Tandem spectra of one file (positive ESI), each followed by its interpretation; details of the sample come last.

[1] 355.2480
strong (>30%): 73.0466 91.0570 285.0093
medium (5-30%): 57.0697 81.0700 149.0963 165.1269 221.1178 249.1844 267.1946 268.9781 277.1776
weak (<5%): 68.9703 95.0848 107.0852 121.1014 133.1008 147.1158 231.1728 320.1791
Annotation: Likely siloxane background ion. Estimated probability 0.95. RT = 2499 s

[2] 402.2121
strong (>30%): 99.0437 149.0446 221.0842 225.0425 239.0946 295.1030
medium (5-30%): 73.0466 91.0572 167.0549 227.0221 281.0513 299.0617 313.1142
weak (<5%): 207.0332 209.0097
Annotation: Likely siloxane background ion. Estimated probability 0.95. RT = 2502 s

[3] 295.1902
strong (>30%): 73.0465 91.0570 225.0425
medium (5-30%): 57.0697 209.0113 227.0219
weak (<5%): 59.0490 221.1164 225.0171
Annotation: Likely siloxane background ion. Estimated probability 0.95. RT = 2502 s

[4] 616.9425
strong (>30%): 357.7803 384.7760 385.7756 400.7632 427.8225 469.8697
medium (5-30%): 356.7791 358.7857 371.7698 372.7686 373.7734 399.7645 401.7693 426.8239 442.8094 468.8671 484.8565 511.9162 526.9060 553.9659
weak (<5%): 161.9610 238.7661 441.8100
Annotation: Likely inorganic or metal-containing ion. Estimated probability 0.80. RT = 2502 s

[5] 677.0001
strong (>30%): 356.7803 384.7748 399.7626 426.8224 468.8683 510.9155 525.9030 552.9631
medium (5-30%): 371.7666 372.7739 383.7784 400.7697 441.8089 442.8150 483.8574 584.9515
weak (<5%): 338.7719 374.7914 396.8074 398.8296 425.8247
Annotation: Likely inorganic or metal-containing ion. Estimated probability 0.80. RT = 2505 s

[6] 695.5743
strong (>30%): 327.2292 [C20H32NaO2+] 695.5720 [C47H76NaO2+ precursor]
medium (5-30%): 69.0239 76.9523 104.0298 109.0408 125.9383 345.0125 511.9172
Annotation: Probably CE 20:4, C47H76O2, as [M+Na]+. This ion alone may not settle the call. Estimated probability 0.74. RT = 2508 s

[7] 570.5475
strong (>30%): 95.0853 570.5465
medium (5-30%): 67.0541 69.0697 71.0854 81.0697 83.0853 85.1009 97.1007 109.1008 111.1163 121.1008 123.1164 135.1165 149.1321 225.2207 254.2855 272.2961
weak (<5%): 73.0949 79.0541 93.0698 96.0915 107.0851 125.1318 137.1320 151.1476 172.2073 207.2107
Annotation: Small ions: 151.1476 C11H19+, 149.1321 C11H17+, 137.1320 C10H17+, 135.1165 C10H15+, 125.1318 C9H17+, 123.1164 C9H15+, 121.1008 C9H13+, 111.1163 C8H15+, 109.1008 C8H13+, 107.0851 C8H11+, 97.1007 C7H13+, 95.0853 C7H11+, 93.0698 C7H9+, 85.1009 C6H13+, 83.0853 C6H11+, 81.0697 C6H9+, 79.0541 C6H7+, 71.0854 C5H11+, 69.0697 C5H9+, 67.0541 C5H7+. No confident formula. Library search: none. RT = 2508 s

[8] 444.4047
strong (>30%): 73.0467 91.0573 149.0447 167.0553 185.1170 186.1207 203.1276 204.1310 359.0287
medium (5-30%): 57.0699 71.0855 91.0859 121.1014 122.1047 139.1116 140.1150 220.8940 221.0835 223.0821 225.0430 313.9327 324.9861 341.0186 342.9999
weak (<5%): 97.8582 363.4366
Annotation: Ion C26H54NO4+, likely [M+NH4]+ of C26H50O4; structure open. Much of the strong signal is not assigned to this ion. RT = 2508 s

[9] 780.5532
strong (>30%): 146.9816 [C2H5NaO4P+] 184.0732 597.4882 [C39H65O4+]
medium (5-30%): 86.0962 [C5H12N+] 575.5072 721.4844 780.5519 [C42H80NNaO8P+ precursor]
weak (<5%): 465.2420 755.0133
Annotation: Tentative composition C42H80NNaO8P+. Class: Glycerophospholipids. Estimated probability 0.62. RT = 2509 s

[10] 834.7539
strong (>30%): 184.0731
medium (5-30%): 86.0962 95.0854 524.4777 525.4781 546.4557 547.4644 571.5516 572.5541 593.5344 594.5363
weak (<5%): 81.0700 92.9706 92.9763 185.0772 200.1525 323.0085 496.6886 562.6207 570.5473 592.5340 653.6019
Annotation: Small ions: 95.0854 C7H11+, 86.0962 C5H12N+. No confident formula. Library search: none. RT = 2511 s

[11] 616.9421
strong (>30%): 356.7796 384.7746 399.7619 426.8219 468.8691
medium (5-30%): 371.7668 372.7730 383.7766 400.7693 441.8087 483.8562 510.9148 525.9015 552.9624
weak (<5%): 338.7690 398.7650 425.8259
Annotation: Likely inorganic or metal-containing ion. Estimated probability 0.80. RT = 2514 s

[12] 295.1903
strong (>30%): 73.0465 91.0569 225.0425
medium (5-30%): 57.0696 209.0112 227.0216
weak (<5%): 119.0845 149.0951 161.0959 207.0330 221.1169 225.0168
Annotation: Likely siloxane background ion. Estimated probability 0.95. RT = 2516 s

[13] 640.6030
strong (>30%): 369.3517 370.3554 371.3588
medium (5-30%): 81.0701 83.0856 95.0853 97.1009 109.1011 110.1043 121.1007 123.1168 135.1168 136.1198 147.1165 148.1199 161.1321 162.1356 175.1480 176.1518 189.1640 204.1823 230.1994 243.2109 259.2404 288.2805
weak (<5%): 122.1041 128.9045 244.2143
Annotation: Ion formula C43H78NO2+; adduct and structure open. Much of the strong signal is not assigned to this ion. RT = 2516 s

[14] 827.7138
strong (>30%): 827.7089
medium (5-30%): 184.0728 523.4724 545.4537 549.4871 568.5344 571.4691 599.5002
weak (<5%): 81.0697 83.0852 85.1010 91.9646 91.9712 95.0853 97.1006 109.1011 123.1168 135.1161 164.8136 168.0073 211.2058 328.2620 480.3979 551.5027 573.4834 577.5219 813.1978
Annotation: Small ions: 135.1161 C10H15+, 123.1168 C9H15+, 109.1011 C8H13+, 97.1006 C7H13+, 95.0853 C7H11+, 85.1010 C6H13+, 83.0852 C6H11+, 81.0697 C6H9+. No confident formula. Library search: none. RT = 2517 s

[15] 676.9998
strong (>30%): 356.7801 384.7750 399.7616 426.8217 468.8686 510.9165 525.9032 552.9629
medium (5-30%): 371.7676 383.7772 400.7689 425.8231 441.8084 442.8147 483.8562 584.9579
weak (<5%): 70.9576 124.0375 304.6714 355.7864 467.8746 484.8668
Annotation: Likely inorganic or metal-containing ion. Estimated probability 0.80. RT = 2519 s

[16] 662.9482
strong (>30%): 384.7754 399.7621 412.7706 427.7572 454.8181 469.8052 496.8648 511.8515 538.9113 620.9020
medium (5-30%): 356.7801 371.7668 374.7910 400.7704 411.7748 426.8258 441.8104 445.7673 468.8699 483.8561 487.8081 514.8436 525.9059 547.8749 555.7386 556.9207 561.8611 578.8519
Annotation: Likely inorganic or metal-containing ion. Estimated probability 0.80. RT = 2519 s

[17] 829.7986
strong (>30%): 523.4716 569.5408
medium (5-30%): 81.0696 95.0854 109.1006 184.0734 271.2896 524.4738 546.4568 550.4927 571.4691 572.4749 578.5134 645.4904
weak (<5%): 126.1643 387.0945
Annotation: Small ions: 109.1006 C8H13+, 95.0854 C7H11+, 81.0696 C6H9+. No confident formula. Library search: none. RT = 2522 s

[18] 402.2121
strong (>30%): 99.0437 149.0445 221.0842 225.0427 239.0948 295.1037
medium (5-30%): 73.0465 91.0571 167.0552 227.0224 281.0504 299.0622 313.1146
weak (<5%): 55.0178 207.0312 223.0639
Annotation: Likely siloxane background ion. Estimated probability 0.95. RT = 2525 s

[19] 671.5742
strong (>30%): 303.2292 [C18H32NaO2+] 671.5733 [C45H76NaO2+ precursor]
medium (5-30%): 369.3507 [C27H45+]
weak (<5%): 147.1165 303.1888
Annotation: Tentatively the lipid CE 18:2 (C45H76O2, [M+Na]+). Estimated probability 0.57. RT = 2525 s

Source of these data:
Organism or sample type: Homo sapiens
Acquired on: Orbitrap Eclipse
Run details: material: plasma (NIST SRM 1950 reference material)
Study: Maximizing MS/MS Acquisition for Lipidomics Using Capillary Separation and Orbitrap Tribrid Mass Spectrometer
Keywords: lipidomics, nanoLC, tribrid instrument
